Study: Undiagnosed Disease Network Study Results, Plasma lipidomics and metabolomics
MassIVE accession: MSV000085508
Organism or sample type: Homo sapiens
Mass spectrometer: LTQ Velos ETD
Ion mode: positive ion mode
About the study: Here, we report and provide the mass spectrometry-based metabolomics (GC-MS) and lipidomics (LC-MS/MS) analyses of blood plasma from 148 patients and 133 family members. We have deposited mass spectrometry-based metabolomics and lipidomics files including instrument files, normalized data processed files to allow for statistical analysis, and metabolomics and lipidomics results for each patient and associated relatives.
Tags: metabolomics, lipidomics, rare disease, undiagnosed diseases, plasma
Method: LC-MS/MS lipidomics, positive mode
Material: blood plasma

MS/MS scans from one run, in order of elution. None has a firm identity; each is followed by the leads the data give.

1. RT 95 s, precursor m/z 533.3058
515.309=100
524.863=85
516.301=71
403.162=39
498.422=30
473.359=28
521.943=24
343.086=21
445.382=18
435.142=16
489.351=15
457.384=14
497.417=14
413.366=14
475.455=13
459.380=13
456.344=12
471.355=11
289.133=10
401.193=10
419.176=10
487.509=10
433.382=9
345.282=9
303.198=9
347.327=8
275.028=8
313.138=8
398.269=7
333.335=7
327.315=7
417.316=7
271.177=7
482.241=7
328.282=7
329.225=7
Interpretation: Tentative composition C28H46NaO8+. A better scan would help confirm this. Much of the strong signal is not assigned to this ion.

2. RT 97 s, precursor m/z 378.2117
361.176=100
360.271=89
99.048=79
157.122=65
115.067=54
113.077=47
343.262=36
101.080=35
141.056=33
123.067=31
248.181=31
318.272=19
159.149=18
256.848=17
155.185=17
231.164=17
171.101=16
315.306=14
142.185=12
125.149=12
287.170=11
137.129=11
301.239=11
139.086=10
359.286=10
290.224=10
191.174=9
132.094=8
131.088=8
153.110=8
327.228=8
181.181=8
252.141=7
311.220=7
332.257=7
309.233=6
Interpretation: Tentative composition C17H32NO8+. A better scan would help confirm this.

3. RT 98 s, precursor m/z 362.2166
345.191=100 C17H29O7+ loss of NH3
99.012=18
157.065=18 C11H9O+
113.068=18
97.070=17
327.273=12
232.251=11
111.101=11
123.147=10
115.069=9
285.187=8
215.238=7 C14H31O+ loss of C3HNO6
299.266=6
316.992=6
95.133=6
141.018=5 C6H5O4+
295.283=5
203.230=5
271.196=5
287.150=5
343.664=4
181.112=4
311.212=4
153.186=4
93.090=3
302.182=3
229.147=3
326.301=3
235.201=3
255.167=2
243.162=2
131.087=2
127.040=2
155.122=2
197.025=2
236.201=2
Interpretation: Tentative composition C17H32NO7+. Estimated probability 0.56.
Possible structures for C17H28O7 [M+NH4]+ (probability): 0.14 Monic acid A, CC(=CC(=O)O)CC1OCC(CC2OC2C(C)C(C)O)C(O)C1O; 0.04 CCCC(=O)OC1C(OC)C2OC(C)(C)OC2C2OC(C)(C)OC12; 0.82 other

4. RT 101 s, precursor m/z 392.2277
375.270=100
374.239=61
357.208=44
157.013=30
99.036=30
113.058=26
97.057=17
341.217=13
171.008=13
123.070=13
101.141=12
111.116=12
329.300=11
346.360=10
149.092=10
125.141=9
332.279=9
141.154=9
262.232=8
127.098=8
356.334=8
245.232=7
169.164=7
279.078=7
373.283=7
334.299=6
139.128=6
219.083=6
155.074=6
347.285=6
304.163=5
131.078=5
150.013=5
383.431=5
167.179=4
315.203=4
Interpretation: Tentative composition C19H30N5O4+. A better scan would help confirm this.

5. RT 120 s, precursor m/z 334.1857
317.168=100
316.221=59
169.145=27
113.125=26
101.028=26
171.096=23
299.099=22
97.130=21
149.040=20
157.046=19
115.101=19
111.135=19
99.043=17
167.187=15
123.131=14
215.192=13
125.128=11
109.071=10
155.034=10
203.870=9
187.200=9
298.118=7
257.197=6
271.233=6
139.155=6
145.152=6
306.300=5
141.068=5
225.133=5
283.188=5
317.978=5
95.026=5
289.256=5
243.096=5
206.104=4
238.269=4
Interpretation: Tentative composition C15H28NO7+. A better scan would help confirm this. Much of the strong signal is not assigned to this ion.

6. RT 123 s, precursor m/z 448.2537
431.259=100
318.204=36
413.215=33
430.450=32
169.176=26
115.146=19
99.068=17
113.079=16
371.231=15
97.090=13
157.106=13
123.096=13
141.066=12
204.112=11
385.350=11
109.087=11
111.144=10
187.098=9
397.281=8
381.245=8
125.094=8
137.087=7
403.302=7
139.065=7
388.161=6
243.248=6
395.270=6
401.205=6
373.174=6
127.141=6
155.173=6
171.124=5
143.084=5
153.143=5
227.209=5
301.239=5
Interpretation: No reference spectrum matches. No confident formula. Fragments with one fitting formula: 171.124 C7H15N4O+, 141.066 C6H9N2O2+.

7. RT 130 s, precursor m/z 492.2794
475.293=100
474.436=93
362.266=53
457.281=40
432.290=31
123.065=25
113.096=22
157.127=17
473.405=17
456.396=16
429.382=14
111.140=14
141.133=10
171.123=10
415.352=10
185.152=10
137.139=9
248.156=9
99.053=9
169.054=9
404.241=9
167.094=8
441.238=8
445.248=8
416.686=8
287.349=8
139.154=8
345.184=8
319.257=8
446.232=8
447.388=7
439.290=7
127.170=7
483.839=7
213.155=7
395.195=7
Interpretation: The ion is C23H42NO10+. A better scan would help confirm this. Much of the strong signal is not assigned to this ion.

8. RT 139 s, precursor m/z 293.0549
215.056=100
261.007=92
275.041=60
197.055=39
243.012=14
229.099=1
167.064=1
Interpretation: Likely inorganic or metal-containing ion. A better scan would help confirm this. Estimated probability 0.78.

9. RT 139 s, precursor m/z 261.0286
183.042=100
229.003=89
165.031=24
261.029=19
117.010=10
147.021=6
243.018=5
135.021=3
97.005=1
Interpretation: Likely metal adduct ion. Estimated probability 0.72.

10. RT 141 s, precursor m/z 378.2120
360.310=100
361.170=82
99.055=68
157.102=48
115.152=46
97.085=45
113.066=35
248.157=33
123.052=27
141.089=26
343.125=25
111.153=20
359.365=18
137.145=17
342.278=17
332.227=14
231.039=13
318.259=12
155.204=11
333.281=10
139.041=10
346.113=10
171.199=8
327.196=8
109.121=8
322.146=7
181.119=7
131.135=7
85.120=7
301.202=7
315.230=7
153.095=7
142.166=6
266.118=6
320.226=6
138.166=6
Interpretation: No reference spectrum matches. No confident formula. Fragments with one fitting formula: 99.055 C4H7N2O+.

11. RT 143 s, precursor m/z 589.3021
343.171=100
464.262=68 C23H36N4O6+•
465.237=41 C27H33N2O5+ loss of C6H8N2O
467.259=36
466.269=28 C27H36N3O4+ loss of C6H5NO2
571.351=14
572.349=7
554.355=5
459.369=4
463.559=4
501.280=4
570.592=3
299.199=3
529.442=3
557.168=2
553.374=2
531.409=2
580.648=2
545.425=2
468.262=2
527.415=2
543.417=2
512.271=1
255.187=1
303.200=1
285.220=1
416.350=1
Interpretation: The ion is C33H41N4O6+. Class: Tetrapyrroles and derivatives. A better scan would help confirm this. Estimated probability 0.95.

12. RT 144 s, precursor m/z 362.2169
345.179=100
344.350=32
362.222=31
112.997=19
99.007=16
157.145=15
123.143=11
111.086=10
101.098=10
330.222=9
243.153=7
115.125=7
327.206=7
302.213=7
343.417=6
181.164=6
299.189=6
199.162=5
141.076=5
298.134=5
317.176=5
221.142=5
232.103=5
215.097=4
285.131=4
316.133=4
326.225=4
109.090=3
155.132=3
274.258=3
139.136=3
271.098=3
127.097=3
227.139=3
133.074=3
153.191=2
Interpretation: The ion is C17H32NO7+. A better scan would help confirm this.

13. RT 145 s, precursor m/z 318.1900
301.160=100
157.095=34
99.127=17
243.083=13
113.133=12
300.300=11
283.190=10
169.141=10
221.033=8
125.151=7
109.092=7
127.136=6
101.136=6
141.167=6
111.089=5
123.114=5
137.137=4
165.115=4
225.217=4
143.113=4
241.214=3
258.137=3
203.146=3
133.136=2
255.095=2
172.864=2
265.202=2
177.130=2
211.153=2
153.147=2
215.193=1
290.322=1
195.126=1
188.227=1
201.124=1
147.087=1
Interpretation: The ion is C15H28NO6+. A better scan would help confirm this.

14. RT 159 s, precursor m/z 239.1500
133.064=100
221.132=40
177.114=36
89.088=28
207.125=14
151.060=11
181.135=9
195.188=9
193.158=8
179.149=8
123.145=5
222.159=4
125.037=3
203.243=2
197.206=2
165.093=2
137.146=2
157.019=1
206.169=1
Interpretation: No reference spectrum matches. No confident formula. Losses from the precursor: CH4O to 207.125. Fragments with one fitting formula: 151.060 C5H11O5+.

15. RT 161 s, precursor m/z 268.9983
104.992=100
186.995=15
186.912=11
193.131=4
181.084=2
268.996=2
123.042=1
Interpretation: Reads as salt cluster ion (C6H9O6Na4+). Estimated probability 0.97.

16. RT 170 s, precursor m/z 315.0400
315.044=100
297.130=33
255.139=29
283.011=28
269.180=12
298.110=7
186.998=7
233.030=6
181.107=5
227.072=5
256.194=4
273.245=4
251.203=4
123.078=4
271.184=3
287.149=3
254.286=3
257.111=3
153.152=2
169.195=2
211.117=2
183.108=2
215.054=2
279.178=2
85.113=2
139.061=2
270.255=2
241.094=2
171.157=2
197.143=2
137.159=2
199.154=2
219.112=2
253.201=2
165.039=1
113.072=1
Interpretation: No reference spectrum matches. No confident formula. Fragments with one fitting formula: 139.061 C5H7N4O+.
